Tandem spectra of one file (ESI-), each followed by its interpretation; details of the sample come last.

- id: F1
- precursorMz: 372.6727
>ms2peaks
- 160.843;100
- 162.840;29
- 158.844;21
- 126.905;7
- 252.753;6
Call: Reads as inorganic or metal-containing ion. This scan alone may not settle the call. (p = 0.78). Eluted at 310 s.

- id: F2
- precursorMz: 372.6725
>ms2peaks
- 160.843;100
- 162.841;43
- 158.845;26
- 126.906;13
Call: Reads as inorganic or metal-containing ion. This scan alone may not settle the call. (p = 0.78). Eluted at 308 s.

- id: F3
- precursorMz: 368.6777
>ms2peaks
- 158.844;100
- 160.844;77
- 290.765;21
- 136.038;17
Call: Reads as inorganic or metal-containing ion. (p = 0.80). Eluted at 301 s.

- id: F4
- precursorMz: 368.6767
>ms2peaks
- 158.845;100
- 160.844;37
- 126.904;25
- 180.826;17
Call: Reads as inorganic or metal-containing ion. This scan alone may not settle the call. (p = 0.78). Eluted at 304 s.

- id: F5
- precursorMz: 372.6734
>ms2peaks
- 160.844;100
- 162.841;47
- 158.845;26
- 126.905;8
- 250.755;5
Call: Reads as inorganic or metal-containing ion. This scan alone may not settle the call. (p = 0.78). Eluted at 315 s.

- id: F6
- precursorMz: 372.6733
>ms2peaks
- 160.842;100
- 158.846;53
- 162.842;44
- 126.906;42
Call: Reads as inorganic or metal-containing ion. This scan alone may not settle the call. (p = 0.78). Eluted at 299 s.

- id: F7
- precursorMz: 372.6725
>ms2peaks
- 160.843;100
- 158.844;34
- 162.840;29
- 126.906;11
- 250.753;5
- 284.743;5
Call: Reads as inorganic or metal-containing ion. This scan alone may not settle the call. (p = 0.78). Eluted at 305 s.

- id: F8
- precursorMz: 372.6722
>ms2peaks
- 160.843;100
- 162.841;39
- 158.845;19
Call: Reads as inorganic or metal-containing ion. This scan alone may not settle the call. (p = 0.78). Eluted at 313 s.

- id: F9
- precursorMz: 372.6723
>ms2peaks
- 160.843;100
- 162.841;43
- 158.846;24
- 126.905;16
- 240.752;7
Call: Reads as inorganic or metal-containing ion. This scan alone may not settle the call. (p = 0.78). Eluted at 307 s.

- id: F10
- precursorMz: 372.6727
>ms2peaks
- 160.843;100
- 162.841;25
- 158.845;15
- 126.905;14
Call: Reads as inorganic or metal-containing ion. This scan alone may not settle the call. (p = 0.78). Eluted at 311 s.

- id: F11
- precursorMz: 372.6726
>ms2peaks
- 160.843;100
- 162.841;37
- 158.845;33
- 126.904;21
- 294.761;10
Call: Reads as inorganic or metal-containing ion. This scan alone may not settle the call. (p = 0.78). Eluted at 304 s.

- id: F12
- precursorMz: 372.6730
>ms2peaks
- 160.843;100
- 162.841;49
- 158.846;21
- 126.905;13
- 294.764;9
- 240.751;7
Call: Reads as inorganic or metal-containing ion. This scan alone may not settle the call. (p = 0.78). Eluted at 303 s.

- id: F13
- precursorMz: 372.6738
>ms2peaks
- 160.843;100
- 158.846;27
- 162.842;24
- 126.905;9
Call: Reads as inorganic or metal-containing ion. This scan alone may not settle the call. (p = 0.78). Eluted at 314 s.

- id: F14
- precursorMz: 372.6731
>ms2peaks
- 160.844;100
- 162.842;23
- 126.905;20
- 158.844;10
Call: Reads as inorganic or metal-containing ion. This scan alone may not settle the call. (p = 0.78). Eluted at 302 s.

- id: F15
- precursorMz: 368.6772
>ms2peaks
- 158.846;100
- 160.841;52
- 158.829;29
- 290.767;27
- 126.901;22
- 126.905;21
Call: Reads as inorganic or metal-containing ion. This scan alone may not settle the call. (p = 0.78). Eluted at 303 s.

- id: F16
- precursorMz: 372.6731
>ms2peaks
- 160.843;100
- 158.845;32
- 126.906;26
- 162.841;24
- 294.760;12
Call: Reads as inorganic or metal-containing ion. This scan alone may not settle the call. (p = 0.78). Eluted at 300 s.

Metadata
Species: Asparagopsis taxiformis
Instrument: Bruker timsTOF
Study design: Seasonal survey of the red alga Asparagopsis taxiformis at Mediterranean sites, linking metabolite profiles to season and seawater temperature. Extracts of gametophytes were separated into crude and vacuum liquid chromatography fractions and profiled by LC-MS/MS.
Sample metadata: material: gametophyte thalli; sampling year: 2022; time: Winter; sample source: sample; month: 12
Dataset: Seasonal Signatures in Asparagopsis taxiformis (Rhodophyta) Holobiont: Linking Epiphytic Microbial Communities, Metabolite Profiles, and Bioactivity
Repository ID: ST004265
